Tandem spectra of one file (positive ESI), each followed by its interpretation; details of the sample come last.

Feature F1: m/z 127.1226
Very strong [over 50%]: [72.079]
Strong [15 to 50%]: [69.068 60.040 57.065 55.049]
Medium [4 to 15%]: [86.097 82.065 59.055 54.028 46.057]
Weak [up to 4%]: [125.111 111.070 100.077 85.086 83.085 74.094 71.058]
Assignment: Tentative composition C7H15N2+. A better scan would help confirm this. Much of the strong signal is not assigned to this ion. Elutes at 14.8 min.

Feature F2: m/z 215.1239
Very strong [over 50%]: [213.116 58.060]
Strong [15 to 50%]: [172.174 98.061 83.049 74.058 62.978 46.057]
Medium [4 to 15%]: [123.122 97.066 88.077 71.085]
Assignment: By mass alone: 97.066 C6H9O+, 71.085 C5H11+. Formula: undetermined. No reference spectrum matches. Elutes at 15.0 min.

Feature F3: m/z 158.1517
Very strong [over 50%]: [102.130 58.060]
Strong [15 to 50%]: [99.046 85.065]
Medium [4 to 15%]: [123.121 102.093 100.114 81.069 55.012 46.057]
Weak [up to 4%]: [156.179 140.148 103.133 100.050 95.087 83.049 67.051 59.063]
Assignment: Composition C9H20NO+; not identified further. Much of the strong signal is not assigned to this ion. Elutes at 15.0 min.

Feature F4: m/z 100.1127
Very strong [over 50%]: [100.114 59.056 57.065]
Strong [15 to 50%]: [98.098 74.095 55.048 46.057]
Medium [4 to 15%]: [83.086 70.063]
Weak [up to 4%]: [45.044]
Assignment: Neutral losses: NH3 to 83.086. By mass alone: 83.086 C6H11+. Formula: undetermined. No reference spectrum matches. Elutes at 15.1 min.

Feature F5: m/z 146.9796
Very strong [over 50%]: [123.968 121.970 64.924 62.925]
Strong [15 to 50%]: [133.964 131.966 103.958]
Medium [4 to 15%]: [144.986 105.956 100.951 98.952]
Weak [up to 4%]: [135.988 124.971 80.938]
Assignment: Reads as inorganic or metal-containing ion. (p = 0.80). Elutes at 15.2 min.

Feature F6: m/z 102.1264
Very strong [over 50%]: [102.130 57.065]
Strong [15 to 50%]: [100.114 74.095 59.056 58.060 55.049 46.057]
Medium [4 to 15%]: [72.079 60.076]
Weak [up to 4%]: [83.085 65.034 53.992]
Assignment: Neutral losses: C2H4 to 74.095. Formula: undetermined. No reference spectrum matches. Elutes at 15.3 min.

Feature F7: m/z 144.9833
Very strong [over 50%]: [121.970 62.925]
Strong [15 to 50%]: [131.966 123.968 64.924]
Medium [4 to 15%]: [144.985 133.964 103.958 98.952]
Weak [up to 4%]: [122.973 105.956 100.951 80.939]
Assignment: Reads as inorganic or metal-containing ion. (p = 0.80). Elutes at 15.4 min.

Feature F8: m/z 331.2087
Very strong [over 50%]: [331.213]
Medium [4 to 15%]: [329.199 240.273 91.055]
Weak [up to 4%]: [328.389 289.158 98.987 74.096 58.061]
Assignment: By mass alone: 91.055 C7H7+, 74.096 C4H12N+. Commonly read as 91.055 (benzyl or tropylium), though other structures fit. Formula: undetermined. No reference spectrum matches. Elutes at 15.6 min.

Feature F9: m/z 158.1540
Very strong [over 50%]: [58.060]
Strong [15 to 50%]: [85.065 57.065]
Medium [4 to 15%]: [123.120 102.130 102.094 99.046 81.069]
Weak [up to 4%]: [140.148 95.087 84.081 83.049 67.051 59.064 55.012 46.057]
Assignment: Composition C9H20NO+; not identified further. Much of the strong signal is not assigned to this ion. Elutes at 15.6 min.

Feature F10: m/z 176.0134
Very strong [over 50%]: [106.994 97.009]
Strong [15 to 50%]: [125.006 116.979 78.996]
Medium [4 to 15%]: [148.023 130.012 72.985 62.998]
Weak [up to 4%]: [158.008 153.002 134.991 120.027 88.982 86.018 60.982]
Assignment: Probably not a sample metabolite as such: calcium adduct ion, CaC8H8O2+. (p = 0.65). Elutes at 16.0 min.

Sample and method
Source: Taonia atomaria
Mass spectrometer: LCMS-qTOF
Study design: Surface metabolites of the brown alga Taonia atomaria were extracted by a brief methanol dip as part of the EMBRC-France EMPREINTES project.
Preparation in this study: Algal surface extracted for 5 s in methanol; analysed by LC-qTOF mass spectrometry.
Material: algal surface extract
Extract: methanol, 5 s surface dip
Dataset: Taonia atomaria EMPREINTES project
Tags: Seaweed Surface Metabolomics
